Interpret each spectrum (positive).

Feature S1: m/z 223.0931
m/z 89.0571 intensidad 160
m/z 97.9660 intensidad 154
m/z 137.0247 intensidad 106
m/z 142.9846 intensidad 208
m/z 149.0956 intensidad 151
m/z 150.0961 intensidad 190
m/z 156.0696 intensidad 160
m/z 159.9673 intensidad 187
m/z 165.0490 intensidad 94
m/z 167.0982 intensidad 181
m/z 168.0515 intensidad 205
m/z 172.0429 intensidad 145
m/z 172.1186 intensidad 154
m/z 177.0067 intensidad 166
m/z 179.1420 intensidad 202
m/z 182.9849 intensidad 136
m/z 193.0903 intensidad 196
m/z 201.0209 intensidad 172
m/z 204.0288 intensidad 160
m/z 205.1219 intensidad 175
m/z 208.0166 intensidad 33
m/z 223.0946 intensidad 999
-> Tentative composition C10H16NaO4+. This ion alone may not settle the call. Much of the strong signal is not assigned to this ion. Observed at 2.0 min.

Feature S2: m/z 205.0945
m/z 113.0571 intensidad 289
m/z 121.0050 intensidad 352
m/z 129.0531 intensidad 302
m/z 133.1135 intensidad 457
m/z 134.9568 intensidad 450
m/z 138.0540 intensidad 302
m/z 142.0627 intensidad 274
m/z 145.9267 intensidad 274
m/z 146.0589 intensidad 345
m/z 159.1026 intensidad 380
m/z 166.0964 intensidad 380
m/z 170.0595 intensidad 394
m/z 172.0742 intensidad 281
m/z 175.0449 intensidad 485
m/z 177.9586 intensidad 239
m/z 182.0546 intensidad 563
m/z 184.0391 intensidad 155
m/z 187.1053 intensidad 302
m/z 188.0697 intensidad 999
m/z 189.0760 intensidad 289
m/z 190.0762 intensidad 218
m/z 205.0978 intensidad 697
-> Tentative composition C11H13N2O2+. This scan alone may not settle the call. Much of the strong signal is not assigned to this ion. Observed at 2.0 min.

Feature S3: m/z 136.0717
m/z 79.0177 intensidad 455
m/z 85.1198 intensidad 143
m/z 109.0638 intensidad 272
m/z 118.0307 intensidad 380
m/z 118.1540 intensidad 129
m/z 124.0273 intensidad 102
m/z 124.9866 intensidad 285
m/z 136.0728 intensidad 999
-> Tentative composition C6H11NNaO+. This ion alone may not settle the call. Observed at 2.0 min.

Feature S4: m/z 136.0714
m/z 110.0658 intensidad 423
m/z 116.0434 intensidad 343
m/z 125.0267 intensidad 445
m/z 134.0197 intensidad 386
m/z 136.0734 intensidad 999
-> Tentative composition C6H11NNaO+. This ion alone may not settle the call. Observed at 2.0 min.

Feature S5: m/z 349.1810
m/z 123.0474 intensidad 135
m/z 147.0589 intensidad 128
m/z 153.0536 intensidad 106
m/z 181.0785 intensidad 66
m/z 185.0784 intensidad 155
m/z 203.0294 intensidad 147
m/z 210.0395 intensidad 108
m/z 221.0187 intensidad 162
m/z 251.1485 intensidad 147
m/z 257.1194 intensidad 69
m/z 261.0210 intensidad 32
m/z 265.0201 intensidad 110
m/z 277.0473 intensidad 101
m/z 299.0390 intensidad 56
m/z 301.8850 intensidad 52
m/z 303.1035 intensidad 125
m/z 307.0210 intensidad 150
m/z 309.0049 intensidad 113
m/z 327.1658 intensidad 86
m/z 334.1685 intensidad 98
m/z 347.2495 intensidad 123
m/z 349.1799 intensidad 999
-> Tentative composition C14H30NaO8+. This ion alone may not settle the call. Observed at 1.9 min.

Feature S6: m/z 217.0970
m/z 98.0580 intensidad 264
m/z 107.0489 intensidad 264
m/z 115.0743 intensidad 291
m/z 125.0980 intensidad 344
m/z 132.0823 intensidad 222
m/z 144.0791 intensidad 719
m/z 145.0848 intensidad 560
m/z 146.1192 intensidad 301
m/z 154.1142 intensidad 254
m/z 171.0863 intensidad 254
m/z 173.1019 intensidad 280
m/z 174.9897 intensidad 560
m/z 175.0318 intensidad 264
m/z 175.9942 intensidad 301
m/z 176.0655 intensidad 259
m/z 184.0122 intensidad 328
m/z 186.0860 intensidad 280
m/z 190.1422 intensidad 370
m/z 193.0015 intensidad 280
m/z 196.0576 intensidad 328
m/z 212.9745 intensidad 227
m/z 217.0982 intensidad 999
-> Tentative composition C12H13N2O2+. This scan alone may not settle the call. Much of the strong signal is not assigned to this ion. Observed at 2.1 min.

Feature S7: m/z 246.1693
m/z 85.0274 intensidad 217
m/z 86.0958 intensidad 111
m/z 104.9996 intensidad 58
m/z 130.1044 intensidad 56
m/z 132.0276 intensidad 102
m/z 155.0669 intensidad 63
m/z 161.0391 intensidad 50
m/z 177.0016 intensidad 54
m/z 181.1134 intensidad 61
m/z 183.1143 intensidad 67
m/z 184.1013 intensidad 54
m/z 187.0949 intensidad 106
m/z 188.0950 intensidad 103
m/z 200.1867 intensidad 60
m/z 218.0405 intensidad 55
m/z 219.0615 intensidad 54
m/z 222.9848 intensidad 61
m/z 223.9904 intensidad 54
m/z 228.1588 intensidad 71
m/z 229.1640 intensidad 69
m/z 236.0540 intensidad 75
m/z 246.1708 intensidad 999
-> Tentative composition C12H24NO4+. Observed at 2.1 min.

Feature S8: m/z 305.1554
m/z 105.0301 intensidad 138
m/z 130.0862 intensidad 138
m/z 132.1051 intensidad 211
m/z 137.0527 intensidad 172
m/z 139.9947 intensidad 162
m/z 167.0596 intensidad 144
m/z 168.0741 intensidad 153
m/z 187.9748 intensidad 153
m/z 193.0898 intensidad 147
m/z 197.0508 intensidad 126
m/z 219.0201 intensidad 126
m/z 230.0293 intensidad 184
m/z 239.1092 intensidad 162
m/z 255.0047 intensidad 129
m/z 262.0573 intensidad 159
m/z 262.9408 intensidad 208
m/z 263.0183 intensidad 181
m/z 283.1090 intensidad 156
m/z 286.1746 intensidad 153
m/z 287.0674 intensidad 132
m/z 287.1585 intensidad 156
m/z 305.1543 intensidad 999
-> Tentative composition C12H26NaO7+. This ion alone may not settle the call. Much of the strong signal is not assigned to this ion. Observed at 1.9 min.

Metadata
Organism or sample type: Homo sapiens
Instrument: maXis
Material: hand skin swab
Time: 4 months after first collection (Time2)
Extract: ethanol-water (1:1)
Method: maXis Impact, ESI positive
Title: Trace detection 10 volunteers 4 months later Time2
MassIVE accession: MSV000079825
